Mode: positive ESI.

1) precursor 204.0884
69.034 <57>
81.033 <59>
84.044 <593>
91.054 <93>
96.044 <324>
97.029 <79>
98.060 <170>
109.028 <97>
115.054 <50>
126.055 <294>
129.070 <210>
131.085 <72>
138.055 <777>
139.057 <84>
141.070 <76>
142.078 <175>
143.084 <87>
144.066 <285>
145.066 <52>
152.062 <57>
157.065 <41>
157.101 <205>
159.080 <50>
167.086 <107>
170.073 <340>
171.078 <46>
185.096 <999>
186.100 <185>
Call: Composition C8H14NO5+; not identified further. Estimated probability 1.00. RT 1084 s.
Peaks:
  m/z 69.034 C4H5O+
  m/z 81.033 C5H5O+
  m/z 84.044 C4H6NO+
  m/z 91.054 C7H7+
  m/z 96.044 C5H6NO+
  m/z 97.029 C5H5O2+
  m/z 98.060 C5H8NO+
  m/z 109.028 C6H5O2+ (C2H9NO3 lost)
  m/z 126.055 C6H8NO2+ (C2H6O3 lost)
  m/z 138.055 C7H8NO2+ (CH6O3 lost)
  m/z 144.066 C6H10NO3+ (C2H4O2 lost)

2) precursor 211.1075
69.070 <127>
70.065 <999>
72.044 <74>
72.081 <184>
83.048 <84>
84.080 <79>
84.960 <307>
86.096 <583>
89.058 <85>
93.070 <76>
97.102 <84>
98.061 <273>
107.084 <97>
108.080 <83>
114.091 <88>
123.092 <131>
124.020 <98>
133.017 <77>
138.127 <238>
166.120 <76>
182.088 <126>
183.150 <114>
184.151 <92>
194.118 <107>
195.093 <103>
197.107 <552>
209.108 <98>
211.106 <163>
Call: Best ion formula, uncertain: C8H16N2NaO3+. This spectrum alone may not be enough to confirm it. Estimated probability 0.59. RT 1091 s.
Peaks:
  m/z 69.070 C5H9+
  m/z 70.065 C4H8N+
  m/z 72.044 C3H6NO+
  m/z 72.081 C4H10N+
  m/z 83.048 C5H7O+
  m/z 84.080 C5H10N+
  m/z 86.096 C5H12N+
  m/z 93.070 C7H9+
  m/z 97.102 C7H13+
  m/z 98.061 C5H8NO+
  m/z 108.080 C7H10N+
  m/z 114.091 C6H12NO+ (C2H4NNaO2 lost)
  m/z 123.092 C7H11N2+ (CH5NaO3 lost)
  m/z 211.106 precursor

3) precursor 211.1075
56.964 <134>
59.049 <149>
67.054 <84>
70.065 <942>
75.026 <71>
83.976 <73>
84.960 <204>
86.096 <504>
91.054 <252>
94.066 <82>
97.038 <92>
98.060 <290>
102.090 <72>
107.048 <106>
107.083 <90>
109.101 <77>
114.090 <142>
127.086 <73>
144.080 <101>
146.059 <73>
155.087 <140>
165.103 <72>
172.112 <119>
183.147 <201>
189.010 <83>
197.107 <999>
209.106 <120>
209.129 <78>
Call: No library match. Formula: undetermined. Fragments with one fitting formula: 109.101 C8H13+, 91.054 C7H7+, 86.096 C5H12N+, 70.065 C4H8N+, 67.054 C5H7+, 59.049 C3H7O+. Possible markers: 91.054 (benzyl or tropylium), 86.096 (leucine or isoleucine immonium), 70.065 (proline immonium). RT 1092 s.

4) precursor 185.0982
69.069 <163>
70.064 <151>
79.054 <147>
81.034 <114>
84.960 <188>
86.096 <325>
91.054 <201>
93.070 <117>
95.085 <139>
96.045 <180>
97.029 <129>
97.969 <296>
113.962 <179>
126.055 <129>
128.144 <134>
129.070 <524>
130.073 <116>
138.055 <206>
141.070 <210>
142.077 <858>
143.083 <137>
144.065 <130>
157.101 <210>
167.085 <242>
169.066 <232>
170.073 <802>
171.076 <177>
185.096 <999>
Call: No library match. Formula: undetermined. Mass differences fit CO to 157.101. Fragments with one fitting formula: 157.101 C12H13+, 95.085 C7H11+, 93.070 C7H9+, 79.054 C6H7+, 69.069 C5H9+. RT 1093 s.

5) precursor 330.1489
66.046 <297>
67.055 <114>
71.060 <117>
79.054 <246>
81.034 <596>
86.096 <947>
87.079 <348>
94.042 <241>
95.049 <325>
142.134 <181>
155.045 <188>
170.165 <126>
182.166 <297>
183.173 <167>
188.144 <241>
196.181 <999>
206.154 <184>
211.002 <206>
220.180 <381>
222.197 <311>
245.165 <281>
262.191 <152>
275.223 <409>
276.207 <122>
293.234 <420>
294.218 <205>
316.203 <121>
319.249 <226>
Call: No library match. Formula: undetermined. Fragments with one fitting formula: 155.045 C6H7N2O3+, 86.096 C5H12N+, 79.054 C6H7+, 71.060 C3H7N2+, 67.055 C5H7+. Possible markers: 86.096 (leucine or isoleucine immonium). RT 1105 s.

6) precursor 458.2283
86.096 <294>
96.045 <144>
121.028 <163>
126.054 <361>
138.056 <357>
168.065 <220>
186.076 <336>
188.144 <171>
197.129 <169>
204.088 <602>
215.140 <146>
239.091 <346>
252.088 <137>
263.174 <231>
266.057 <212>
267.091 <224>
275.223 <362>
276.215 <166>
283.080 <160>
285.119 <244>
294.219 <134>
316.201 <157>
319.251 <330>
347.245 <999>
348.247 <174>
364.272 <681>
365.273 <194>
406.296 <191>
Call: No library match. Formula: undetermined. Fragments with one fitting formula: 138.056 C7H8NO2+, 96.045 C5H6NO+, 86.096 C5H12N+. Possible markers: 86.096 (leucine or isoleucine immonium). RT 1105 s.

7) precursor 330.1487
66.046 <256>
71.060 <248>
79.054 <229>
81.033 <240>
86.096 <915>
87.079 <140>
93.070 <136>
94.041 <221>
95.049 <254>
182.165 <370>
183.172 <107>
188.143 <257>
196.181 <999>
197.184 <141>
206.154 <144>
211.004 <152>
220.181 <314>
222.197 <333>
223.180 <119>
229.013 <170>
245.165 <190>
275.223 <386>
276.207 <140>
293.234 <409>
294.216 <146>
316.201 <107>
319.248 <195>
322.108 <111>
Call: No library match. Formula: undetermined. Fragments with one fitting formula: 93.070 C7H9+, 86.096 C5H12N+, 79.054 C6H7+, 71.060 C3H7N2+. Possible markers: 86.096 (leucine or isoleucine immonium). RT 1106 s.

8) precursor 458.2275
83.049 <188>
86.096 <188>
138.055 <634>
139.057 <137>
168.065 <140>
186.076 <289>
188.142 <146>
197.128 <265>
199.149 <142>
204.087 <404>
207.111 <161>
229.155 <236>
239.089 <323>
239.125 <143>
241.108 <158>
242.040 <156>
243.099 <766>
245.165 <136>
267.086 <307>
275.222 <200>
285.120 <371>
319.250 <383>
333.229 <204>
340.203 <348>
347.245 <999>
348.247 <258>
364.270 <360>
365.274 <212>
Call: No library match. Formula: undetermined. Fragments with one fitting formula: 86.096 C5H12N+. Possible markers: 86.096 (leucine or isoleucine immonium). RT 1106 s.

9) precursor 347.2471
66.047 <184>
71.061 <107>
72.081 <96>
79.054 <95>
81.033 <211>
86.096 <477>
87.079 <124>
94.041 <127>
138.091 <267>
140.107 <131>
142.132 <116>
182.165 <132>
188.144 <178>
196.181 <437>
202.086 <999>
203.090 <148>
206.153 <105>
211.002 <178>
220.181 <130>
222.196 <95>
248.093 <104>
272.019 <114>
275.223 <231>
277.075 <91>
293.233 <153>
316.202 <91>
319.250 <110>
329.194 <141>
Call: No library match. Ranked ion formulas (unconfirmed): C19H31N4O2+ 0.11. Mass differences fit CO to 319.250. Fragments with one fitting formula: 86.096 C5H12N+, 79.054 C6H7+, 72.081 C4H10N+, 71.061 C3H7N2+. Possible markers: 86.096 (leucine or isoleucine immonium). RT 1107 s.

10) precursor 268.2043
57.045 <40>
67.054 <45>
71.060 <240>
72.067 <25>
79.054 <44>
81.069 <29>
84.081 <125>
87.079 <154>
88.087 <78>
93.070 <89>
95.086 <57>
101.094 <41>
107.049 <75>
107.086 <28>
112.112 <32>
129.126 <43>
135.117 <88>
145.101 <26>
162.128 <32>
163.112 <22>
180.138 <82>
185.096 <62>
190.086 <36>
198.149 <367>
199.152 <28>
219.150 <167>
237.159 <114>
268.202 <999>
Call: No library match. Ranked ion formulas (unconfirmed): C14H26N3O2+ 0.26. Mass differences fit CH5N to 237.159. Fragments with one fitting formula: 162.128 C11H16N+, 145.101 C11H13+, 135.117 C10H15+, 112.112 C7H14N+, 107.086 C8H11+, 95.086 C7H11+, 93.070 C7H9+, 84.081 C5H10N+, 81.069 C6H9+, 79.054 C6H7+, 67.054 C5H7+, 57.045 C2H5N2+. Possible markers: 84.081 (lysine or pipecolate immonium). RT 1109 s.

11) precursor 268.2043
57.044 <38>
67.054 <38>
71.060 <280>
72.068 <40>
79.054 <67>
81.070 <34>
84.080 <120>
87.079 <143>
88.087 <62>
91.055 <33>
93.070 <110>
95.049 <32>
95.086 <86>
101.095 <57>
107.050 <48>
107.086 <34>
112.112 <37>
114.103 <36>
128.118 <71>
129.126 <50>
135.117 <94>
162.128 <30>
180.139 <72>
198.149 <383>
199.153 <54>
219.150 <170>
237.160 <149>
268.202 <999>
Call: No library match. Ranked ion formulas (unconfirmed): C14H26N3O2+ 0.32. Mass differences fit CH5N to 237.160. Fragments with one fitting formula: 162.128 C11H16N+, 135.117 C10H15+, 112.112 C7H14N+, 107.086 C8H11+, 95.086 C7H11+, 93.070 C7H9+, 91.055 C7H7+, 84.080 C5H10N+, 81.070 C6H9+, 79.054 C6H7+, 67.054 C5H7+, 57.044 C2H5N2+. Possible markers: 84.080 (lysine or pipecolate immonium). RT 1111 s.

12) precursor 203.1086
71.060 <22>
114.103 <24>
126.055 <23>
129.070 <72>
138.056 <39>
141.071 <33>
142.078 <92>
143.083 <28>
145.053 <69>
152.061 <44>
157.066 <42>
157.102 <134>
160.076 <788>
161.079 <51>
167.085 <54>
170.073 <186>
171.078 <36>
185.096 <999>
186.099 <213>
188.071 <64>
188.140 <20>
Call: Ion C13H15O2+, likely [M+H]+ of C13H14O2; structure open. Estimated probability 0.81. RT 1111 s.
Peaks:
  m/z 129.070 C10H9+ (C3H6O2 lost)
  m/z 157.066 C11H9O+ (C2H6O lost)
  m/z 157.102 C12H13+ (CH2O2 lost)
  m/z 167.085 C13H11+ (2 H2O lost)
  m/z 170.073 C12H10O+•
  m/z 185.096 C13H13O+ (H2O lost)

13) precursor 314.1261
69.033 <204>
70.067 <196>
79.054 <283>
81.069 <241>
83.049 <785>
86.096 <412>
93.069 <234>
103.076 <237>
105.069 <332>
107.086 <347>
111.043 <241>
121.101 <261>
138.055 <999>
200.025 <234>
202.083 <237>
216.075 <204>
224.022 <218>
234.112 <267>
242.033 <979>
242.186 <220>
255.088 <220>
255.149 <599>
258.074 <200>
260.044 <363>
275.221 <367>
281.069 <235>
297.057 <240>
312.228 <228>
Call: Best ion formula, uncertain: C14H20NO7+. This spectrum alone may not be enough to confirm it. Estimated probability 0.69. RT 1113 s.
Possible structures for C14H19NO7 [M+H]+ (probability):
  Tyramine glucuronide, NCCc1ccc(OC2OC(C(=O)O)C(O)C(O)C2O)cc1 (0.18)
  none of these (0.82)
Peaks:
  m/z 69.033 C4H5O+
  m/z 79.054 C6H7+
  m/z 81.069 C6H9+
  m/z 83.049 C5H7O+
  m/z 86.096 C5H12N+
  m/z 93.069 C7H9+
  m/z 103.076 C5H11O2+
  m/z 105.069 C8H9+
  m/z 107.086 C8H11+
  m/z 111.043 C6H7O2+
  m/z 121.101 C9H13+
  m/z 138.055 C7H8NO2+
  m/z 234.112 C13H16NO3+ (CH4O4 lost)
  m/z 255.088 C12H15O6+ (C2H5NO lost)
  m/z 258.074 C11H14O7+•

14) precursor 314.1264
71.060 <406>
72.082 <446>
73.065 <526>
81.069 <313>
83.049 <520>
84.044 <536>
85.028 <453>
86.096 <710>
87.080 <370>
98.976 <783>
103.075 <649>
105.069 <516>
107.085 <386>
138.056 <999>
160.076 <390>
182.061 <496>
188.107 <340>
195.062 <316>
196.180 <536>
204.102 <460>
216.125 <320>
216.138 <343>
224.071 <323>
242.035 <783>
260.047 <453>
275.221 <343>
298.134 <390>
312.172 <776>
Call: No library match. Formula: undetermined. Fragments with one fitting formula: 138.056 C7H8NO2+, 107.085 C8H11+, 105.069 C8H9+, 86.096 C5H12N+, 85.028 C4H5O2+, 84.044 C4H6NO+, 73.065 C4H9O+, 72.082 C4H10N+, 71.060 C3H7N2+. Possible markers: 86.096 (leucine or isoleucine immonium), 84.044 (glutamate or glutamine fragment). RT 1116 s.

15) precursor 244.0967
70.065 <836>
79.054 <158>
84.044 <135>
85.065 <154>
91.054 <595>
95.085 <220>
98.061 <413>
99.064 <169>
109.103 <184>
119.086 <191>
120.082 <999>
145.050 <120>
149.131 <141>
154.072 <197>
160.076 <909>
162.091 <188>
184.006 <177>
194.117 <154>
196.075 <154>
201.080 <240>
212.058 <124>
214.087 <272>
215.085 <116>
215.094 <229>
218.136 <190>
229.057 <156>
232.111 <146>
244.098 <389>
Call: Best ion formula, uncertain: C12H15NNaO3+. Estimated probability 0.63. RT 1120 s.
Peaks:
  m/z 70.065 C4H8N+
  m/z 79.054 C6H7+
  m/z 84.044 C4H6NO+
  m/z 85.065 C5H9O+
  m/z 91.054 C7H7+
  m/z 95.085 C7H11+
  m/z 98.061 C5H8NO+
  m/z 119.086 C9H11+
  m/z 120.082 C8H10N+
  m/z 145.050 C7H8NNaO+•
  m/z 160.076 C10H10NO+ (C2H5NaO2 lost)
  m/z 162.091 C10H12NO+ (C2H3NaO2 lost)
  m/z 196.075 C11H11NNaO+ (CH4O2 lost)

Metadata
Species: Nocardia
Acquired on: maXis
Preparation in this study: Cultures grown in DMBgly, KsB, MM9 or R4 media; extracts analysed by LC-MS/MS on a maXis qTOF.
Strain: IFM0406
Medium: MM9
Study: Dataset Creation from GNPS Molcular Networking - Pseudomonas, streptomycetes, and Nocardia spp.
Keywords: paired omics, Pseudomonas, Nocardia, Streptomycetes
